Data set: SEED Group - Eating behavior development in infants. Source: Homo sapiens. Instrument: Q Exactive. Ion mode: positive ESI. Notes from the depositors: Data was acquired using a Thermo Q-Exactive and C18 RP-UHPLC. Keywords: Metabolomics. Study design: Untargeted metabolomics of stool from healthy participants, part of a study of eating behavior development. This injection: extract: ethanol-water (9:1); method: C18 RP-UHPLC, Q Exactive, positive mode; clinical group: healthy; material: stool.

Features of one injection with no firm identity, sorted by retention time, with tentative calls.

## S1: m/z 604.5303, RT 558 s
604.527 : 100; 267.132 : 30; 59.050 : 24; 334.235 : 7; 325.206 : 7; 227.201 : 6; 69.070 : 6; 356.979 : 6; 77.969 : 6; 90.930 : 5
Best ion formula, uncertain: C36H71NNaO4+. Another ion of the same compound would help confirm this.

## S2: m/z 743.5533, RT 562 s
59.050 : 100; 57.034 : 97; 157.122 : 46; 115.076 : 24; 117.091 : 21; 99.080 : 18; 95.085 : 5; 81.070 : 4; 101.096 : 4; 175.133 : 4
Small ions: 117.091 C6H13O2+, 115.076 C6H11O2+, 99.080 C6H11O+, 59.050 C3H7O+, 57.034 C3H5O+. Candidate ion formulas, none certain: C38H79O13+ (score 0.09, explains 79%). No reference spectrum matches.

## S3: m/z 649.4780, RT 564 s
649.477 : 100 [C35H66N2NaO7+ (precursor)]; 59.050 : 38 [C3H7O+]; 421.266 : 24 [C21H38N2NaO5+]; 562.448 : 23 [C34H60NO5+ loss of CH6NNaO2]; 128.032 : 12 [C3H7NNaO3+]; 117.091 : 8 [C6H13O2+]; 350.348 : 6; 173.154 : 6 [C10H21O2+]; 330.131 : 6; 292.977 : 5
Ion C35H66N2NaO7+, likely [M+Na]+ of C35H66N2O7; structure open. This scan alone may not settle the call. (p = 0.79).
Structure candidates for C35H66N2O7 [M+Na]+, most likely first: CC(C)CCCCCCCCCCC(=O)OC(CCCCCCCCCCC(C)C)CC(=O)NCC(=O)NC(CO)C(=O)O (in silico): 0.07 | NAGlySer 14:0/16:0, CCCCCCCCCCCCCC(=O)OC(CCCCCCCC)CCCCCCC(=O)NCC(=O)NC(CO)C(=O)O: 0.05 | CCCCCCCCCCCCCC(=O)OC(CCCCCCCCCCCCC)CC(=O)NCC(=O)NC(CO)C(=O)O (in silico): 0.04 | something else: 0.84
